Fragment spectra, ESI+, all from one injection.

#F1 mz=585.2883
top [50-100%]: [155.0809 [C7H11N2O2+]	127.0873 [C6H11N2O+]]
high [15-50%]: [136.0608	252.1308 [C7H18N5O5+]	216.0873	187.1061	169.1304	112.0502 [C4H6N3O+]]
mid [4-15%]: [323.2055	152.0575 [C5H6N5O+]	197.1236 [C5H17N4O4+]	212.1015	156.0816	224.1355 [C6H18N5O4+]	351.1961	246.0338	235.0921 [C8H15N2O6+]	102.0553 [C4H8NO2+]	431.2092 [C13H31N6O10+]	153.0597	128.0905	224.0971	324.2203	203.1088	143.1260	200.0386	226.0799	258.0916 [C18H12NO+]]
Ion formula probably C25H41N6O10+. tR 2.6 min.
Possible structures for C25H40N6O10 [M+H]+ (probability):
CC(C)C(NC(=O)C1CCCN1C(=O)C1CCCN1C(=O)CN)C(=O)NC(CO)C(=O)NC(CCC(=O)O)C(=O)O (in silico) 18%
none of these 82%

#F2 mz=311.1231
top [50-100%]: [136.0757 [C8H10NO+ tyrosine immonium]	119.0497 [C8H7O+]	123.0443 [C7H7O2+]]
high [15-50%]: [147.0432 [C9H7O2+]	91.0546 [C7H7+ benzyl/tropylium]	84.0466	95.0515	202.0843	165.0596	85.0502]
mid [4-15%]: [137.0796	213.1197	107.0465	77.8810	182.0828	130.0527	118.0621	162.0535	248.0952	122.0710	138.0760 [C4H12NO4+]	129.0659 [C5H9N2O2+]	148.0420	107.9135	243.1155	94.0616	220.0949]
[M+H]+ of C14H18N2O6, probably Glutamyltyrosine, NC(CCC(=O)NC(Cc1ccc(O)cc1)C(=O)O)C(=O)O. Likely class: Carboxylic acids and derivatives. tR 1.6 min.
Possible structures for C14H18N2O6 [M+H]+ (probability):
Glutamyltyrosine, NC(CCC(=O)NC(Cc1ccc(O)cc1)C(=O)O)C(=O)O 90%
none of these 10%

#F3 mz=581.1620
top [50-100%]: [152.0559]
high [15-50%]: [216.0887	136.0609]
mid [4-15%]: [217.0811	153.0574	81.0325 [C3H3N3+•]	201.1283	226.1152	245.0733	173.0601 [C11H9O2+]	138.0552 [C7H8NO2+]	188.0647	169.1210	187.0996	157.0589	341.1458	362.1318	200.1010	133.1109	339.1592	134.0332	223.0688	342.1012	245.0959	334.1557	97.0767 [C5H9N2+]	173.0895	367.2104 [C17H23N10+]]
Ion formula probably C20H26N10O9P+. tR 2.3 min.
Possible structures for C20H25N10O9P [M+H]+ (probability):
Nc1nc2c(ncn2C2CC(O)C(COP(=O)(O)OC3CC(n4cnc5c(N)ncnc54)OC3CO)O2)c(=O)[nH]1 35%
Nc1ncc2ncn(C3CC(OP(=O)(O)OCC4OC(n5cnc6c(=O)[nH]c(N)nc65)CC4O)C(CO)O3)c2n1 4%
Nc1nc2c(ncn2C2CC(OP(=O)(O)OCC3OC(n4cnc5c(N)ncnc54)CC3O)C(CO)O2)c(=O)[nH]1 3%
none of these 58%

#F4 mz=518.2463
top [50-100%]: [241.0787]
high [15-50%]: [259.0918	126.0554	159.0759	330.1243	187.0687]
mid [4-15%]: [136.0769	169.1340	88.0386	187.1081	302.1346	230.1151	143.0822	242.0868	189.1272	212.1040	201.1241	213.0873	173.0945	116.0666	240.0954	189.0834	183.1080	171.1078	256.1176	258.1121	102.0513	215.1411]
By mass alone: 169.1340 C9H17N2O+, 159.0759 C6H11N2O3+, 126.0554 C6H8NO2+, 88.0386 C3H6NO2+. tR 2.9 min.

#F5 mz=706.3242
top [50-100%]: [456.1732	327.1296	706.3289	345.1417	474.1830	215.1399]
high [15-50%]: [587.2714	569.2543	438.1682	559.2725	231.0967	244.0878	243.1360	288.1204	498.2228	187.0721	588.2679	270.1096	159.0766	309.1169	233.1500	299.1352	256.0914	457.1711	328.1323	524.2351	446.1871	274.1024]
By mass alone: 159.0766 C6H11N2O3+. tR 2.7 min.

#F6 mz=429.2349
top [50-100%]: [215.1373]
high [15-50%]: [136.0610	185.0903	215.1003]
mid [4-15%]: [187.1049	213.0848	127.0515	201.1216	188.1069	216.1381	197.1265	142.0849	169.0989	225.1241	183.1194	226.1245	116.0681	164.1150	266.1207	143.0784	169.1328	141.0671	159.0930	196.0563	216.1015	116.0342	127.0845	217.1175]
Composition C19H33N4O7+; not identified further. A better scan would help confirm this. tR 2.7 min.

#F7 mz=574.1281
top [50-100%]: [136.0621 [C5H6N5+]]
high [15-50%]: [187.1059]
mid [4-15%]: [188.0717	152.0591	215.1382	199.1032 [C4H15N4O5+]	244.1338 [C15H18NO2+]	228.0684	217.1159	235.1080	130.0511	137.0646	315.1259	172.0801	182.0763 [C4H12N3O5+]	135.0435	258.1742	212.1022	256.1368	295.1306	367.1504	219.1184	428.1686	167.0446	258.1074	109.0470	175.1169	182.0417]
Ion formula probably C19H25N7O12P+. tR 2.2 min.
Possible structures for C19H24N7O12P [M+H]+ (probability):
Nc1ncnc2c1ncn2C1OC(CO)C(OP(=O)(O)OCC2OC(n3ccc(=O)[nH]c3=O)C(O)C2O)C1O 20%
Uridylyladenosine, Nc1ncnc2c1ncn2C1OC(COP(=O)(O)OC2C(CO)OC(n3ccc(=O)[nH]c3=O)C2O)C(O)C1O 8%
Nc1ncnc2c1ncn2C1OC(COP(=O)(O)OC2C(O)C(CO)OC2n2ccc(O)nc2=O)C(O)C1O 7%
Nc1ncnc2c1ncn2C1OC(CC2(CO)OC(n3ccc(=O)[nH]c3=O)C(O)C2OP(=O)(O)O)C(O)C1O 3%
none of these 62%

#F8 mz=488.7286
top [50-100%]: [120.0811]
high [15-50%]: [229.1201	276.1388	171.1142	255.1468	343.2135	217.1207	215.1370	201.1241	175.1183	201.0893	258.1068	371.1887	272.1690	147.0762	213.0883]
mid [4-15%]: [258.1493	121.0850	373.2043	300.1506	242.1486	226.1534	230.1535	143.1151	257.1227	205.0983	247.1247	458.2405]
By mass alone: 147.0762 C5H11N2O3+, 120.0811 C8H10N+. Possible markers: 120.0811 (phenylalanine immonium). tR 3.0 min.

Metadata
Species: Mus musculus
Instrument: maXis
Preparation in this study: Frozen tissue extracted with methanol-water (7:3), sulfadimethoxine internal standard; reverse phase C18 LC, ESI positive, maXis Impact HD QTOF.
Extract: methanol-water (7:3)
Health: healthy
Background: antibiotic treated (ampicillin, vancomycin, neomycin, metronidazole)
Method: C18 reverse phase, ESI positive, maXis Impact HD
Treatment: gavage of Taurocholic acid
Material: jejunum
Dataset: Antibiotic Mice All Tissue
MassIVE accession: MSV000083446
